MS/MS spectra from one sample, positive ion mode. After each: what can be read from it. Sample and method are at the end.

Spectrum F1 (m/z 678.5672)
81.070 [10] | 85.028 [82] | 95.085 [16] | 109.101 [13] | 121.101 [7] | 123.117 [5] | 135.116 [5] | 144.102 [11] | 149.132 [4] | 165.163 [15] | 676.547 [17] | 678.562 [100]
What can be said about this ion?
Small ions: 165.163 C12H21+, 144.102 C7H14NO2+, 135.116 C10H15+, 123.117 C9H15+, 121.101 C9H13+, 109.101 C8H13+, 95.085 C7H11+, 85.028 C4H5O2+, 81.070 C6H9+. Ranked ion formulas (unconfirmed): C41H76NO6+ 0.17. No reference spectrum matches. Elutes at 1264 s.

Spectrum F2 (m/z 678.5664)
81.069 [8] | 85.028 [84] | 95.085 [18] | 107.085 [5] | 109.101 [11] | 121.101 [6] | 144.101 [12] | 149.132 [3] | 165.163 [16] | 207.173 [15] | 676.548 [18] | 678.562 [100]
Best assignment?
Small ions: 165.163 C12H21+, 144.101 C7H14NO2+, 121.101 C9H13+, 109.101 C8H13+, 107.085 C8H11+, 95.085 C7H11+, 85.028 C4H5O2+, 81.069 C6H9+. Ranked ion formulas (unconfirmed): C41H76NO6+ 0.44. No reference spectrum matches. Elutes at 1266 s.

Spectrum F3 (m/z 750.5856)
86.096 [3] | 104.107 [100] C5H14NO+ | 132.101 [32] C6H14NO2+ | 178.107 [6] C7H16NO4+ | 472.363 [2] | 748.569 [45] | 750.583 [72] precursor
What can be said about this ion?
Likely formula C44H79NO8 ([M+H]+, ion C44H80NO8+). Likely class: Glycerolipids. Elutes at 1271 s.

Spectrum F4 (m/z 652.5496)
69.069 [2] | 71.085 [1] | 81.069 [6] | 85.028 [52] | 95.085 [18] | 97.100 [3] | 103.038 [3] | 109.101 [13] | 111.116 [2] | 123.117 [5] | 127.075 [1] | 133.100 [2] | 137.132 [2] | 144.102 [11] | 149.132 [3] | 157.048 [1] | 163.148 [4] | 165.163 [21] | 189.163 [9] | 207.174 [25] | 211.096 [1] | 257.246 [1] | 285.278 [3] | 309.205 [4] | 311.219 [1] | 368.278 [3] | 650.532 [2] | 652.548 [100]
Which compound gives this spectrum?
Ranked ion formulas (unconfirmed): C39H74NO6+ 0.87. Assuming C39H74NO6+: fragment formulas: 368.278 C21H38NO4+, 309.205 C18H29O4+, 285.278 C18H37O2+, 207.174 C14H23O+, 189.163 C14H21+, 165.163 C12H21+, 163.148 C12H19+, 149.132 C11H17+, 133.100 C10H13+, 123.117 C9H15+, 109.101 C8H13+, 103.038 C4H7O3+, 97.100 C7H13+, 95.085 C7H11+, 85.028 C4H5O2+, 81.069 C6H9+. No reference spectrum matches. Elutes at 1271 s.

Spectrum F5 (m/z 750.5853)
73.028 [1] | 86.096 [3] | 104.106 [100] C5H14NO+ | 132.101 [34] C6H14NO2+ | 178.107 [7] C7H16NO4+ | 472.361 [2] | 748.569 [40] | 750.583 [78] precursor
Which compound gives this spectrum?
Likely formula C44H79NO8 ([M+H]+, ion C44H80NO8+). Likely class: Glycerolipids. Elutes at 1272 s.

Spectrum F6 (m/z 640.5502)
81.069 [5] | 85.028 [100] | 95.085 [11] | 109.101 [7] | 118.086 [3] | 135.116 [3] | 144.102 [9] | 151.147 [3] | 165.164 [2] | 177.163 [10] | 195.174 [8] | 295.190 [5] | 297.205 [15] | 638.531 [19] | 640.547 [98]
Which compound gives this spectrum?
Ranked ion formulas (unconfirmed): C38H74NO6+ 0.88. Assuming C38H74NO6+: assigned ions: 297.205 C17H29O4+, 295.190 C17H27O4+, 195.174 C13H23O+, 177.163 C13H21+, 109.101 C8H13+, 95.085 C7H11+, 85.028 C4H5O2+, 81.069 C6H9+. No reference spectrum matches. Elutes at 1273 s.

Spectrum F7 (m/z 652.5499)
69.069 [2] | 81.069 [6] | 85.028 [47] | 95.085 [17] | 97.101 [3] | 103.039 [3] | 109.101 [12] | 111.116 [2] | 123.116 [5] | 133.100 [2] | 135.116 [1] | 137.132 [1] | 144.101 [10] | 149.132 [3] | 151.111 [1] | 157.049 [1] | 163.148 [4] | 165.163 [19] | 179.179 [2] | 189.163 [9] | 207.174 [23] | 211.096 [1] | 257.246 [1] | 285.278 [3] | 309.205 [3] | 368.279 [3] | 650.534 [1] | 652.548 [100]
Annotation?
Ranked ion formulas (unconfirmed): C39H74NO6+ 0.83. Assuming C39H74NO6+: fragments: 368.279 C21H38NO4+, 309.205 C18H29O4+, 285.278 C18H37O2+, 207.174 C14H23O+, 189.163 C14H21+, 165.163 C12H21+, 163.148 C12H19+, 149.132 C11H17+, 133.100 C10H13+, 123.116 C9H15+, 111.116 C8H15+, 109.101 C8H13+, 103.039 C4H7O3+, 97.101 C7H13+, 95.085 C7H11+, 85.028 C4H5O2+, 81.069 C6H9+. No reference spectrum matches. Elutes at 1274 s.

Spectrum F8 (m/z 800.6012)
73.028 [1] | 86.096 [3] C5H12N+ | 104.106 [47] C5H14NO+ | 105.110 [4] | 132.101 [21] C6H14NO2+ | 133.105 [2] | 178.107 [4] C7H16NO4+ | 472.362 [2] C26H50NO6+ | 490.373 [1] | 544.361 [2] C32H50NO6+ | 562.373 [1] | 798.586 [1] | 800.602 [100] precursor
Best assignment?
Ion formula probably C48H82NO8+. Elutes at 1275 s.

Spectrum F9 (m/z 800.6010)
73.028 [1] | 86.096 [3] C5H12N+ | 104.107 [49] C5H14NO+ | 105.110 [4] | 132.101 [21] C6H14NO2+ | 133.105 [1] | 178.107 [4] C7H16NO4+ | 472.363 [2] C26H50NO6+ | 490.373 [1] | 544.362 [2] C32H50NO6+ | 562.373 [1] | 800.602 [100] precursor
Which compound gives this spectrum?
Ion formula probably C48H82NO8+. Elutes at 1278 s.

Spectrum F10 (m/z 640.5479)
81.069 [5] C6H9+ | 85.028 [100] C4H5O2+ | 97.101 [11] C7H13+ | 144.101 [10] C7H14NO2+ | 638.532 [19] | 640.548 [98] precursor
Identity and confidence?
Ion formula probably C38H74NO6+. Elutes at 1279 s.
Candidates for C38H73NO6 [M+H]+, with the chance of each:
  CCCCCCCCC=CCCCCCCCC(=O)N(CCCCCCCCCCCCCC)C1OC(CO)C(O)C(O)C1O, p=36%
  not listed, p=64%

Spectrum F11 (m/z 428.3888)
81.069 [12] C6H9+ | 95.085 [6] C7H11+ | 109.101 [5] C8H13+ | 123.116 [2] C9H15+ | 147.116 [4] C11H15+ | 165.091 [12] | 428.387 [100] precursor
Which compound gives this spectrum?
Ion formula probably C29H50NO+. This scan alone may not settle the call. Elutes at 1281 s.

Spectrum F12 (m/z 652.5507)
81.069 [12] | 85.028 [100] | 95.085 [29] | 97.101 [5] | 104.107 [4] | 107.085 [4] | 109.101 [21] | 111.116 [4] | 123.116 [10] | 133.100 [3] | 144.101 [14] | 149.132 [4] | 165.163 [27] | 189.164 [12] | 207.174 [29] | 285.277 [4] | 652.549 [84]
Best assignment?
Ranked ion formulas (unconfirmed): C39H74NO6+ 0.61. Assuming C39H74NO6+: main product ions: 285.277 C18H37O2+, 207.174 C14H23O+, 189.164 C14H21+, 165.163 C12H21+, 123.116 C9H15+, 111.116 C8H15+, 109.101 C8H13+, 107.085 C8H11+, 97.101 C7H13+, 95.085 C7H11+, 85.028 C4H5O2+, 81.069 C6H9+. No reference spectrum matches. Elutes at 1287 s.

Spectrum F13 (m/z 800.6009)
73.028 [1] | 86.096 [3] C5H12N+ | 104.107 [58] C5H14NO+ | 105.110 [4] | 132.101 [23] C6H14NO2+ | 133.105 [2] | 178.107 [4] C7H16NO4+ | 472.362 [3] C26H50NO6+ | 490.374 [1] | 544.362 [2] | 800.602 [100] precursor
Annotation?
Ion formula probably C48H82NO8+. Elutes at 1289 s.

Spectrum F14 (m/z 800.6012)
73.028 [1] | 86.096 [3] C5H12N+ | 104.107 [57] C5H14NO+ | 105.110 [4] | 132.101 [24] C6H14NO2+ | 133.105 [2] | 178.107 [4] C7H16NO4+ | 472.363 [3] C26H50NO6+ | 490.373 [1] | 544.362 [2] C32H50NO6+ | 562.373 [1] | 800.602 [100] precursor
What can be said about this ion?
Ion formula probably C48H82NO8+. Elutes at 1290 s.

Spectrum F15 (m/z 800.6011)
73.028 [1] | 86.096 [3] C5H12N+ | 104.107 [56] C5H14NO+ | 105.110 [4] | 132.101 [22] C6H14NO2+ | 133.104 [1] | 178.107 [4] C7H16NO4+ | 472.362 [3] C26H50NO6+ | 490.372 [1] | 544.362 [2] | 800.602 [100] precursor
What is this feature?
Ion formula probably C48H82NO8+. Elutes at 1292 s.

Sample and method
Source: Orbicella faveolata
Mass spectrometer: impact II
Preparation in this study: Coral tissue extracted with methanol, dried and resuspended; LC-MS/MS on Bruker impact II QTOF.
Setting: Looe
Material: coral tissue extract
Health: healthy (SCTLD absent)
Time: Fall
Title: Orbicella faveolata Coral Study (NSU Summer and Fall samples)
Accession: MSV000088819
